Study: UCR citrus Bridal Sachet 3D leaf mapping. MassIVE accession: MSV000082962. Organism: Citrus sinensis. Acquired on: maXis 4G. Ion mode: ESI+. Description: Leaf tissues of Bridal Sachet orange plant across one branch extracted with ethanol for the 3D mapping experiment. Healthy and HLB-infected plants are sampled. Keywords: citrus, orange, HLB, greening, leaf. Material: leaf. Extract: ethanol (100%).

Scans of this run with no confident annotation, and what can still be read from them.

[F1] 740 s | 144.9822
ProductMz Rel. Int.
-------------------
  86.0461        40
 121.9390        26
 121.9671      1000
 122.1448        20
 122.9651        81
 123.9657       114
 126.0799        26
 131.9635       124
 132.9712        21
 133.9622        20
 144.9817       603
Reads as inorganic or metal-containing ion. (p = 0.80)

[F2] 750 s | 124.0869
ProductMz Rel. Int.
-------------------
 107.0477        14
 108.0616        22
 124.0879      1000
Ion formula probably C6H10N3+. A better scan would help confirm this.

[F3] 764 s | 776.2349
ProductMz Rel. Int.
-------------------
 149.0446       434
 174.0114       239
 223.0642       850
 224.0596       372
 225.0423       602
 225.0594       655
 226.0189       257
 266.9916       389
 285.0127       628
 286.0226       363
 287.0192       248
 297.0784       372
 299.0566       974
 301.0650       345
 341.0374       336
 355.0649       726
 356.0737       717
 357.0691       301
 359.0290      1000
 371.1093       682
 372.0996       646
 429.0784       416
Reads as siloxane background ion. A better scan would help confirm this. (p = 0.93)

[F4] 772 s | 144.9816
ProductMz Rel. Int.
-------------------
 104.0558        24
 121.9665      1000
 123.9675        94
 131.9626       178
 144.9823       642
Reads as inorganic or metal-containing ion. (p = 0.80)

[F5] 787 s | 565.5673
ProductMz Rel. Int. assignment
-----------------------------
  83.0904        28
 109.1005        36
 153.1624        23
 267.2714        27
 281.0495        23
 281.2547        23
 281.2947       112 C18H37N2+
 282.2263        47
 282.2799       997 C18H36NO+
 283.2834       194
 299.3073       121 C18H39N2O+
 300.3207        37
 309.3276       144 C20H41N2+
 310.3108       676 C20H40NO+
 311.3189       144
 312.3168        51
 327.3394        91
 328.3409       112
 471.0449        31
 477.8261        29
 558.3882        24
 565.5665      1000 precursor
Likely N-[2-(hexadecanoylamino)ethyl]octadecanamide, CCCCCCCCCCCCCCCCCC(=O)NCCNC(=O)CCCCCCCCCCCCCCC or a close isomer (C36H72N2O2, [M+H]+). (p = 0.71).
Candidates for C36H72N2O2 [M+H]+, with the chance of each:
- N-[2-(hexadecanoylamino)ethyl]octadecanamide, CCCCCCCCCCCCCCCCCC(=O)NCCNC(=O)CCCCCCCCCCCCCCC (0.71)
- not listed (0.29)

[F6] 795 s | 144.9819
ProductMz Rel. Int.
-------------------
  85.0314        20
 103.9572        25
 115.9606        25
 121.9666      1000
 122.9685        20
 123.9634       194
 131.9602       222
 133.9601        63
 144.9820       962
Reads as inorganic or metal-containing ion. (p = 0.80)

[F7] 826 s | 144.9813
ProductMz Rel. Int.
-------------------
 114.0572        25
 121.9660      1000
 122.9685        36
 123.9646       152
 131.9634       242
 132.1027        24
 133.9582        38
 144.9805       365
Reads as inorganic or metal-containing ion. (p = 0.80)

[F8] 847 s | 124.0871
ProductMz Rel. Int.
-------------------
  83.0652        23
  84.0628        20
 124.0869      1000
Ion formula probably C6H10N3+.

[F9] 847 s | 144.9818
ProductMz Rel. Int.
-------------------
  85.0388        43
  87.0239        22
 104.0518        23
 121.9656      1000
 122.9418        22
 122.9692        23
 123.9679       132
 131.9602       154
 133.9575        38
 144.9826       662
Reads as inorganic or metal-containing ion. (p = 0.80)

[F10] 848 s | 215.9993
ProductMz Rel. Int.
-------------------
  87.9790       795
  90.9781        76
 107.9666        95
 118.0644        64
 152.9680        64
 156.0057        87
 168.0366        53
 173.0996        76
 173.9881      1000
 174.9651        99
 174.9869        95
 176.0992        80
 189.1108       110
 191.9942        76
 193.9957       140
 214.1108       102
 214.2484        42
Reads as inorganic or metal-containing ion. A better scan would help confirm this. (p = 0.78)

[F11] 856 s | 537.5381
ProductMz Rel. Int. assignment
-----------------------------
 153.9771        23
 254.2516        23
 281.2947       146 C18H37N2+
 282.2802      1000 C18H36NO+
 283.2814       311
 284.8080        23
 299.3040       254 C18H39N2O+
 310.3115        36
 537.5380       505 precursor
Tentatively N-[2-(hexadecanoylamino)ethyl]hexadecanamide, CCCCCCCCCCCCCCCC(=O)NCCNC(=O)CCCCCCCCCCCCCCC or a related isomer (C34H68N2O2, [M+H]+). Class: Fatty Acyls. (p = 0.66).
Candidates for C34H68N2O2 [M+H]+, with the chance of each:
- N-[2-(hexadecanoylamino)ethyl]hexadecanamide, CCCCCCCCCCCCCCCC(=O)NCCNC(=O)CCCCCCCCCCCCCCC (0.66)
- not listed (0.34)

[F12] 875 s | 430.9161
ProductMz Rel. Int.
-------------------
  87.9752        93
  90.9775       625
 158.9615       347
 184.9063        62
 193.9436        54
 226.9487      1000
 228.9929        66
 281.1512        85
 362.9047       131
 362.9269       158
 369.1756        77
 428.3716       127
Reads as inorganic or metal-containing ion. (p = 0.80)

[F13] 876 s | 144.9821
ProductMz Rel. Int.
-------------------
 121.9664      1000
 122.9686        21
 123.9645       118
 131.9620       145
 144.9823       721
Reads as inorganic or metal-containing ion. (p = 0.80)

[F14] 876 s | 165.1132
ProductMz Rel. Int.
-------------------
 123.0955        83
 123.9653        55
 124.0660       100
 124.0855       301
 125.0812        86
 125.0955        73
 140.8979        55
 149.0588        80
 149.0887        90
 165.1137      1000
Composition C8H13N4+; not identified further. A better scan would help confirm this.

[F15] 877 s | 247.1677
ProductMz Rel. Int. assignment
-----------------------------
 106.0676        64
 124.0862      1000 C6H10N3+
 125.0904       148
 148.0869       236 C8H10N3+ loss of C4H9N3
 162.1157        57
 189.1007        52
 189.1456        44
 202.0996        59
 206.1346        57
 230.1538        44
 247.1677       374 precursor
Ion formula probably C12H19N6+. (p = 0.74)

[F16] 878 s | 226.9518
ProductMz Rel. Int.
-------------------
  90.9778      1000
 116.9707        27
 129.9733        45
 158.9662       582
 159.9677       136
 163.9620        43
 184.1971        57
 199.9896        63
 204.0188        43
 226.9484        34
Reads as inorganic or metal-containing ion. (p = 0.80)

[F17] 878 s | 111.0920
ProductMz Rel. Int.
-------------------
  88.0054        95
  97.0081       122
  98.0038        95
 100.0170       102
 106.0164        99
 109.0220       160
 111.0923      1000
Ion formula probably C6H11N2+. A better scan would help confirm this.

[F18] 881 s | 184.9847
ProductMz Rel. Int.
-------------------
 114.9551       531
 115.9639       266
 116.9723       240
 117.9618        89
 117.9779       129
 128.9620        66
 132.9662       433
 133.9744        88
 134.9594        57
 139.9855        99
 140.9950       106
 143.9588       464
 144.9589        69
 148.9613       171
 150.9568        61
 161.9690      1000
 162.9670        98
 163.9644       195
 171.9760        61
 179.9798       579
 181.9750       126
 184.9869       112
Reads as inorganic or metal-containing ion. (p = 0.80)

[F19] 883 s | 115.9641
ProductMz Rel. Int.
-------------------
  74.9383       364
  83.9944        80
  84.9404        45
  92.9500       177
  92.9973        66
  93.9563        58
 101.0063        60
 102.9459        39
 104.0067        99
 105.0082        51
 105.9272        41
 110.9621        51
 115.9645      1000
Reads as inorganic or metal-containing ion. A better scan would help confirm this. (p = 0.75)

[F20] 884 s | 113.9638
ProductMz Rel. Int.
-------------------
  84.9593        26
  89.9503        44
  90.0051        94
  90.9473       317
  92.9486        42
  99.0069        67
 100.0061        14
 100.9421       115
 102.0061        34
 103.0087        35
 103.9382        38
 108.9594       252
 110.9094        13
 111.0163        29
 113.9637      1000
Reads as inorganic or metal-containing ion. (p = 0.80)

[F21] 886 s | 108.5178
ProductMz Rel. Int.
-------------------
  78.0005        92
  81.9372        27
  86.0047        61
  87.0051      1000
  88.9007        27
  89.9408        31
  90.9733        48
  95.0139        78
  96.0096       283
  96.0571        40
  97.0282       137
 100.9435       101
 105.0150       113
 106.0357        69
Reads as inorganic or metal-containing ion. A better scan would help confirm this. (p = 0.76)

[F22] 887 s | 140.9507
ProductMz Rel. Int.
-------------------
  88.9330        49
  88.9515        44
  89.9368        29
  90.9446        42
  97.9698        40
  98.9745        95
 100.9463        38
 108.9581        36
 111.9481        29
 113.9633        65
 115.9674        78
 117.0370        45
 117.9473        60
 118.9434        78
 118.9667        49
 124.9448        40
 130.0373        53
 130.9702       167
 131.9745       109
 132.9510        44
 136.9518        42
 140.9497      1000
Reads as inorganic or metal-containing ion. A better scan would help confirm this. (p = 0.77)
